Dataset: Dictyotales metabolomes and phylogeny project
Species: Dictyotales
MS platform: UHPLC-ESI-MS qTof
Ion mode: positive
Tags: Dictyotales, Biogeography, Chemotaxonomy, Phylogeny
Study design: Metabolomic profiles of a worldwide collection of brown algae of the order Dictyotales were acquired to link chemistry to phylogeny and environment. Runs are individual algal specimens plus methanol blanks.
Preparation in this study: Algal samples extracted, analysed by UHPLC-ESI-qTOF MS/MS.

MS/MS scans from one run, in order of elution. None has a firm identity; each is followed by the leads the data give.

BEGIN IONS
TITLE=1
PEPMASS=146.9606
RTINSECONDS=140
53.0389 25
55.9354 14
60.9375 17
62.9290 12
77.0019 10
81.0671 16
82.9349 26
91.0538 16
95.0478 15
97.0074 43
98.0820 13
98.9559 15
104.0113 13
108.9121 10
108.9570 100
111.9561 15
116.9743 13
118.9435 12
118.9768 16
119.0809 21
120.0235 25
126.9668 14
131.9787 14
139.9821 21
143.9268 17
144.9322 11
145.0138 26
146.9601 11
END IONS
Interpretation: Tentative composition C2H5Cl2O3+. This ion alone may not settle the call. Much of the strong signal is not assigned to this ion.

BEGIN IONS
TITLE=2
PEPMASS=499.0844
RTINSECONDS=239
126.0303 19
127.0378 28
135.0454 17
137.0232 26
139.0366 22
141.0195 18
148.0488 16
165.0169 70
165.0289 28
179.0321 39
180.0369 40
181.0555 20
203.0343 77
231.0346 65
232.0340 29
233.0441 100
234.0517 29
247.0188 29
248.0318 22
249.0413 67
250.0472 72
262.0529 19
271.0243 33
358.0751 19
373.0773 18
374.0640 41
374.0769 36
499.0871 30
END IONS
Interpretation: The ion is C24H19O12+.

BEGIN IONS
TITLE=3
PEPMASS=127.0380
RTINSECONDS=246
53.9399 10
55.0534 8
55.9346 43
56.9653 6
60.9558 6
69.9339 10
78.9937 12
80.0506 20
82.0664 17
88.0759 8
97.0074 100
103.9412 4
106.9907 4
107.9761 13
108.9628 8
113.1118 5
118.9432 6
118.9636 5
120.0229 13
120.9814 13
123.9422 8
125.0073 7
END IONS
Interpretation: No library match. No formula scored well. Low-mass fragments fit 55.0534 C4H7+.
